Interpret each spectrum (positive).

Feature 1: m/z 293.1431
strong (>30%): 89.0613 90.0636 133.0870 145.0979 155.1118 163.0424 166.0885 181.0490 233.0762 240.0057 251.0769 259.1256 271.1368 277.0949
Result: Neutral losses: C8H13NO5 to 90.0636. Fragments with one fitting formula: 89.0613 C4H9O2+. Formula: undetermined. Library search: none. Elutes at 2.9 min.

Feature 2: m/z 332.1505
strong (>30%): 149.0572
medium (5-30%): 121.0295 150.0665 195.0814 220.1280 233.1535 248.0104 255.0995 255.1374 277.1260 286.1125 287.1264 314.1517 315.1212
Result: Ion formula probably C18H22NO5+. A better scan would help confirm this. Some main peaks are unassigned, so the spectrum may be mixed. Elutes at 2.9 min.

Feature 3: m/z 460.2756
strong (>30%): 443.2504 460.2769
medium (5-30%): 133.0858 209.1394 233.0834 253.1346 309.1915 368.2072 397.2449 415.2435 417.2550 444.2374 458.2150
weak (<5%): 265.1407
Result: Neutral losses: NH3 to 443.2504. Ranked ion formulas (unconfirmed): C23H39N3NaO5+ (71% of fragment height). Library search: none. Elutes at 2.9 min.

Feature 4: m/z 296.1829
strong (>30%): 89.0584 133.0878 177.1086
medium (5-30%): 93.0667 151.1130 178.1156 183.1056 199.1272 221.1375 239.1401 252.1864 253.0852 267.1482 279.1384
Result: Ion formula probably C16H26NO4+. A better scan would help confirm this. Some main peaks are unassigned, so the spectrum may be mixed. Elutes at 2.9 min.

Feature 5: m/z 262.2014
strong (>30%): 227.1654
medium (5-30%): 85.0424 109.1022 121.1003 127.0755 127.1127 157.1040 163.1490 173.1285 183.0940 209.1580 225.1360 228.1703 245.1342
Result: Neutral losses: H2O + NH3 to 227.1654. Likely formula C13H24O4 ([M+NH4]+, ion C13H28NO4+). A better scan would help confirm this. Confidence 0.92. Elutes at 2.9 min.

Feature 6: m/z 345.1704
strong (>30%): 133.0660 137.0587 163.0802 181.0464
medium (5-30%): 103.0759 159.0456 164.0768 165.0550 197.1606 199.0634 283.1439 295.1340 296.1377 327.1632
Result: Neutral losses: H2O to 327.1632. Peaks explained: 295.1340 C19H19O3+, 165.0550 C9H9O3+, 133.0660 C9H9O+, 103.0759 C5H11O2+. Likely formula C20H24O5 ([M+H]+, ion C20H25O5+). Some main peaks are unassigned, so the spectrum may be mixed. Elutes at 3.0 min.

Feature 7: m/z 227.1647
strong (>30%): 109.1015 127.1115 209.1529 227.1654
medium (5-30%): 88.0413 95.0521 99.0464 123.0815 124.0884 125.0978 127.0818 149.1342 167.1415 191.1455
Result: Neutral losses: 2 H2O to 191.1455. Fragments: 209.1529 C13H21O2+, 149.1342 C11H17+, 127.1115 C8H15O+, 125.0978 C8H13O+, 123.0815 C8H11O+, 109.1015 C8H13+. Likely formula C13H22O3 ([M+H]+, ion C13H23O3+). Confidence 0.76. Elutes at 3.0 min.

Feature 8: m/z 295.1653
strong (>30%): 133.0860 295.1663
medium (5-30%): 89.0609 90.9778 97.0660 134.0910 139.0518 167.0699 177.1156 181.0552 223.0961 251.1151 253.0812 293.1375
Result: Ion formula probably C15H23N2O4+. This spectrum alone may not be enough to confirm it. Elutes at 2.9 min.

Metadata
Organism or sample type: Homo sapiens
Instrument: maXis
Preparation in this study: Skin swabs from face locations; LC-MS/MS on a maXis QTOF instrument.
This injection: time: day 1, 8 hours after first use; material: facial skin swab; treatment: Colgate facial cleanser
Dataset: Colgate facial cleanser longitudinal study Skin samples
Keywords: Facial cleanser, skin, temporal
Accession: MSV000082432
